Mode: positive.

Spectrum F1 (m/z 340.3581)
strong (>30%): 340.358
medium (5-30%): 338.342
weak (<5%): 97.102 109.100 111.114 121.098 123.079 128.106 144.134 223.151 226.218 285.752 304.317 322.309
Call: Tentative composition C22H46NO+. Elutes at 515 s.

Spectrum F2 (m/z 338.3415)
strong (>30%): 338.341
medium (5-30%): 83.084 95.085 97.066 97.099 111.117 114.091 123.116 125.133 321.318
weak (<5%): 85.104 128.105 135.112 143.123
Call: Composition C22H44NO+; not identified further. Elutes at 501 s.

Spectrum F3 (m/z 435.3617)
strong (>30%): 98.984 [H4O4P+] 311.294
medium (5-30%): 116.995 151.094 164.985 180.980 213.008 267.177 312.295
weak (<5%): 195.999 313.314 417.213 417.355 433.300
Call: Tentative composition C24H52O4P+. Elutes at 494 s.
Chance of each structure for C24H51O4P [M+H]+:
didodecyl hydrogen phosphate, CCCCCCCCCCCCOP(=O)(O)OCCCCCCCCCCCC 0.49
not listed 0.51

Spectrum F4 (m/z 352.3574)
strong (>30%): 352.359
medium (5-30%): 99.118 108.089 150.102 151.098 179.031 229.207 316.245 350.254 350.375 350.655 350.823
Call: Tentative composition C23H46NO+. This scan alone may not settle the call. Elutes at 510 s.

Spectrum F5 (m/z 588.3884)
strong (>30%): 227.201 [C14H27O2+] 588.384 [C34H54NO7+ (precursor)]
medium (5-30%): 87.043 [C4H7O2+] 109.100 117.091 [C6H13O2+] 133.086 199.160 228.205 233.173 [C12H25O4+] 585.902 586.410
weak (<5%): 255.226 265.162 [C12H25O6+] 349.273 [C22H37O3+]
Call: Tentative composition C34H54NO7+. This scan alone may not settle the call. Elutes at 518 s.
Chance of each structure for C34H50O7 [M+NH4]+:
carbenoxolone, CC1(C(=O)O)CCC2(C)CCC3(C)C(=CC(=O)C4C5(C)CCC(OC(=O)CCC(=O)O)C(C)(C)C5CCC43C)C2C1 0.25
not listed 0.75

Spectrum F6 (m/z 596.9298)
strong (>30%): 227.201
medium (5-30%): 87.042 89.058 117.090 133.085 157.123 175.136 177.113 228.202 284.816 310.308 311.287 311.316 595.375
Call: Fragments with one fitting formula: 157.123 C9H17O2+. Elutes at 516 s.

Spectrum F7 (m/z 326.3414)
strong (>30%): 284.294 [C18H38NO+ loss of C3H6] 326.340 [C21H44NO+ (precursor)]
medium (5-30%): 143.032 285.299
weak (<5%): 77.004 84.079 123.114 133.067 188.117 264.262 270.724 282.270 291.257 324.249
Call: Likely formula C21H43NO ([M+H]+, ion C21H44NO+). This scan alone may not settle the call. Elutes at 508 s.
Chance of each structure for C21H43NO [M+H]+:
N-propan-2-yloctadecanamide, CCCCCCCCCCCCCCCCCC(=O)NC(C)C 0.11
not listed 0.89

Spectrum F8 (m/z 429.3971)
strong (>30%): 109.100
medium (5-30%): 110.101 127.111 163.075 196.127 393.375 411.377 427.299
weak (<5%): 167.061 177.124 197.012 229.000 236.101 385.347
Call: Mass differences fit 2 H2O to 393.375. Fragments with one fitting formula: 109.100 C8H13+. Elutes at 504 s.

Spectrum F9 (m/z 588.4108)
strong (>30%): 227.200 [C14H27O2+] 585.436
medium (5-30%): 115.112 [C7H15O+] 117.090 [C6H13O2+] 133.087 228.201 229.201 255.235 256.234 334.242 503.323 585.909 586.424
weak (<5%): 291.243
Call: Tentative composition C31H58NO9+. This scan alone may not settle the call. Elutes at 516 s.

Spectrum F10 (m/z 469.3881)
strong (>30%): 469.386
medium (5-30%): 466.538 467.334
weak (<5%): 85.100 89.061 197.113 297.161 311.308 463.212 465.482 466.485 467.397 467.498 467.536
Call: Tentative composition C26H54NaO5+. Another ion of the same compound would help confirm this. Elutes at 514 s.

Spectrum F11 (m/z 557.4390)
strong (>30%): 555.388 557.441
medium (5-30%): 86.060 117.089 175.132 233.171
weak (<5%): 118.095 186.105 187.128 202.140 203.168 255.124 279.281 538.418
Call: Tentative composition C30H62NaO7+. Another ion of the same compound would help confirm this. Elutes at 511 s.

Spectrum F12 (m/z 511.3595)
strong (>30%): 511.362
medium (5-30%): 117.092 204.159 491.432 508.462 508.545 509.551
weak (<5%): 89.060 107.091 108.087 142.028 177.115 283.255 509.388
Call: Tentative composition C27H52NaO7+. Another ion of the same compound would help confirm this. Elutes at 512 s.

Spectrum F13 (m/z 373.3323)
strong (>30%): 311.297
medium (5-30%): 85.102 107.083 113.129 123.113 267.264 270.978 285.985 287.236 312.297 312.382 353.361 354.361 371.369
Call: Likely formula C22H44O4 ([M+H]+, ion C22H45O4+). Elutes at 495 s.

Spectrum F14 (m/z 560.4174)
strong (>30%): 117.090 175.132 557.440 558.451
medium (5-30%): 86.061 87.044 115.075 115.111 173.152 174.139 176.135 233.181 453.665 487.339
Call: Fragments with one fitting formula: 87.044 C4H7O2+. Elutes at 513 s.

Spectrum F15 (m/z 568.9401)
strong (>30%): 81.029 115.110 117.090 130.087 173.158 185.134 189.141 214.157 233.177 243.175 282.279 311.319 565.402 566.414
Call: Fragments with one fitting formula: 130.087 C6H12NO2+. Elutes at 513 s.

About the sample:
Organism or sample type: Homo sapiens
Instrument: maXis impact HD
Study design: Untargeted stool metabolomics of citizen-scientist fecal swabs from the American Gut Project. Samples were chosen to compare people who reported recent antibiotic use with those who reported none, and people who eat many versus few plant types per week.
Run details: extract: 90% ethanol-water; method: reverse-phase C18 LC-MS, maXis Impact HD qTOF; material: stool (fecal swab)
Project: American Gut Phase 1 - Metabolomics
Tags: human, stool, fecal, metabolome
Accession: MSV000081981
